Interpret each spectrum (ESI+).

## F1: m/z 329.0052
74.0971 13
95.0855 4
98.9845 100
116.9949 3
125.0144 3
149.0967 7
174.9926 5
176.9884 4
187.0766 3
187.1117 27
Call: Ion formula probably C9H19Cl3O4P+. The selected precursor is its M+2 isotope peak. tR 7.2 min.

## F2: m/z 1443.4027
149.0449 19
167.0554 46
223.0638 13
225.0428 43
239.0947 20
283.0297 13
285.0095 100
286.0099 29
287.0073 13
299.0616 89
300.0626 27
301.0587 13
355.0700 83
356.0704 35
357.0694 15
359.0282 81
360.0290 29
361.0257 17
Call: Likely siloxane background ion. (p = 0.95). tR 10.5 min.

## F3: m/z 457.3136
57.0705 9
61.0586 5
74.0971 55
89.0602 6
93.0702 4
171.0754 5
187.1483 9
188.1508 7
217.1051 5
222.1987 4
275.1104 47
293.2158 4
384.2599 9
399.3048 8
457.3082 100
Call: Small ions: 93.0702 C7H9+, 89.0602 C4H9O2+, 74.0971 C4H12N+. tR 9.9 min.

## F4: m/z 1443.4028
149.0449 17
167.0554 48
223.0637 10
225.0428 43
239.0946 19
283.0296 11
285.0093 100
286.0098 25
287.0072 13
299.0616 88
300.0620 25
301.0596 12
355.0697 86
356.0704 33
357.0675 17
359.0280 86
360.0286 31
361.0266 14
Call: Likely siloxane background ion. (p = 0.95). tR 13.6 min.

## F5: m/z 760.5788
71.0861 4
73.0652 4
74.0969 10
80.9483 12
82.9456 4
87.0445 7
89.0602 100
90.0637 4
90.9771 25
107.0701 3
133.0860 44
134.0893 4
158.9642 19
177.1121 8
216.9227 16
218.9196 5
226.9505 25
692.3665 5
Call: Tentatively CCCCCCCCCCCCCCOCCOCCOCCOCCOCCOCCOCCOCCOCCOCCOCCOCCO or a related isomer (C38H78O13, [M+NH4]+). Likely class: Organooxygen compounds. (p = 0.52). tR 10.0 min.
Ranked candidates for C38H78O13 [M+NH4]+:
- CCCCCCCCCCCCCCOCCOCCOCCOCCOCCOCCOCCOCCOCCOCCOCCOCCO: 52%
- something else: 48%

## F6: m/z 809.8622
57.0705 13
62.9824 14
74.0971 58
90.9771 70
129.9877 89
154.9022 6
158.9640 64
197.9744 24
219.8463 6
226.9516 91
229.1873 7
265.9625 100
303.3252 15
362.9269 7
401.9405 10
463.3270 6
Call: Small ions: 74.0971 C4H12N+, 57.0705 C4H9+. tR 11.0 min.

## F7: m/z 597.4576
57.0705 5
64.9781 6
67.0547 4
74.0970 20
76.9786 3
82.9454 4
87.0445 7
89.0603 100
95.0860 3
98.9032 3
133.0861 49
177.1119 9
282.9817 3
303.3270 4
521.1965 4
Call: Ion C31H65O10+, likely [M+H]+ of C31H64O10; structure open. (p = 0.89). tR 9.8 min.
Ranked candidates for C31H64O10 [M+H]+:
- CCCCCCCCCCCCCOCCOCCOCCOCCOCCOCCOCCOCCOCCO: 15%
- something else: 85%

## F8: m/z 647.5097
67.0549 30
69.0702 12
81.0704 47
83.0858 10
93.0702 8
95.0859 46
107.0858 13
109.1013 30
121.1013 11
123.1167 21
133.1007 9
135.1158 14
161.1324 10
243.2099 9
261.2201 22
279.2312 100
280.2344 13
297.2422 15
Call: Ion formula C36H71O9+; adduct and structure open. This ion alone may not settle the call. (p = 0.95). tR 8.2 min.

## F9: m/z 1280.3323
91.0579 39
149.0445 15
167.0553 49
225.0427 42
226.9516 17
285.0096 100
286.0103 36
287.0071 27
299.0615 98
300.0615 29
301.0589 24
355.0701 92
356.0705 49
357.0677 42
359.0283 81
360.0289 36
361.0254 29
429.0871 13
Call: Likely siloxane background ion. (p = 0.95). tR 11.0 min.

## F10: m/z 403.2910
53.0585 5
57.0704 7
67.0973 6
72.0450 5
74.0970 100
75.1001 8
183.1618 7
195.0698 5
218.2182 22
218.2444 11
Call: Small ions: 74.0970 C4H12N+, 72.0450 C3H6NO+, 57.0704 C4H9+. tR 0.9 min.

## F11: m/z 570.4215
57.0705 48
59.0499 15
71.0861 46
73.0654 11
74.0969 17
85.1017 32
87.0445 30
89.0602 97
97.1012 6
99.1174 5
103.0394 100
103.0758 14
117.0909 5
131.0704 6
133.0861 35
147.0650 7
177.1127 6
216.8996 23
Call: Tentatively CCCCCCCCCCCCOCCOCCOCCOCCOCCOCCOCCOCC(=O)O or a related isomer (C28H56O10, [M+NH4]+). Likely class: Carboxylic acids and derivatives. (p = 0.53). tR 9.6 min.
Ranked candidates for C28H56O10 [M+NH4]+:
- CCCCCCCCCCCCOCCOCCOCCOCCOCCOCCOCCOCC(=O)O: 53%
- something else: 47%

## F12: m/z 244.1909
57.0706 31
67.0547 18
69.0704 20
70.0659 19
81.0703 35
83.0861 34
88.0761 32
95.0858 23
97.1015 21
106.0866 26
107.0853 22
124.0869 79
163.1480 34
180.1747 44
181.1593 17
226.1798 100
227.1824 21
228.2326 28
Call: Ion formula C13H26NO3+; adduct and structure open. (p = 0.99). tR 5.5 min.

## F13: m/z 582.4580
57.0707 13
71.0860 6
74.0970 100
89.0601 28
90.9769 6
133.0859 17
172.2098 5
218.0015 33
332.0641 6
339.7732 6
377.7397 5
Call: Ion formula probably C30H64NO9+. This ion alone may not settle the call. (p = 0.80). tR 9.7 min.

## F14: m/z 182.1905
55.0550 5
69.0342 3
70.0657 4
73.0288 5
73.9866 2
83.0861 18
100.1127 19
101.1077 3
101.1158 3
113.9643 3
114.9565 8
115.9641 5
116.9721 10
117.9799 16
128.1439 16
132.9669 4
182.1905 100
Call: Ion formula C12H24N+; adduct and structure open. tR 11.5 min.

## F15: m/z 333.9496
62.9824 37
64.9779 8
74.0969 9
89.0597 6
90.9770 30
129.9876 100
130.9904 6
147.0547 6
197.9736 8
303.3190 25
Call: Likely inorganic or metal-containing ion. (p = 0.80). tR 13.5 min.

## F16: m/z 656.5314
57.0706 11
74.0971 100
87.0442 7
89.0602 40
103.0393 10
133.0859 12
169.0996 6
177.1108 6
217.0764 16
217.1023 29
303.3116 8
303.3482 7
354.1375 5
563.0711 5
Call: Ion formula probably C34H74NO10+. (p = 0.53). tR 9.5 min.

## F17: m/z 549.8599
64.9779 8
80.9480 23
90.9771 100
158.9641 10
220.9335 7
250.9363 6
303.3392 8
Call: Likely inorganic or metal-containing ion. (p = 0.65). tR 13.6 min.

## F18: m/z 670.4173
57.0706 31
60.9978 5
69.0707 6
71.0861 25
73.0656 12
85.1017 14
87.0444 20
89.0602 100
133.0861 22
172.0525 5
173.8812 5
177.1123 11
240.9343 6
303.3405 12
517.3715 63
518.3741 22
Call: Small ions: 133.0861 C6H13O3+, 89.0602 C4H9O2+, 87.0444 C4H7O2+, 85.1017 C6H13+, 71.0861 C5H11+. Possible markers: 133.0861 (polyethylene glycol unit), 89.0602 (polyethylene glycol unit). tR 9.2 min.

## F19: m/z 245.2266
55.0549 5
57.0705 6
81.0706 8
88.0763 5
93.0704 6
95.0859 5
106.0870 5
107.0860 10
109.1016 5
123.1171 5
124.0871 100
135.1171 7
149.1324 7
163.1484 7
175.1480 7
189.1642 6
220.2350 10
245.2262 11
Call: Ion formula C18H29+; adduct and structure open. Some main peaks are unassigned, so the spectrum may be mixed. tR 9.5 min.

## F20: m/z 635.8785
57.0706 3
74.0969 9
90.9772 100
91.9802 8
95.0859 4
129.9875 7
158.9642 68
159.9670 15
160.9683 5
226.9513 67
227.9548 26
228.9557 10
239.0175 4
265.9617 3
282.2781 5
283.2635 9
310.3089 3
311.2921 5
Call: Likely inorganic or metal-containing ion. (p = 0.80). tR 13.4 min.

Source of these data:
Mass spectrometer: Q Exactive HF
Run type: blank
Dataset: Tuebingen Forest Soil Meta-Metabolome
Keywords: Soil, Meta-Metabolome
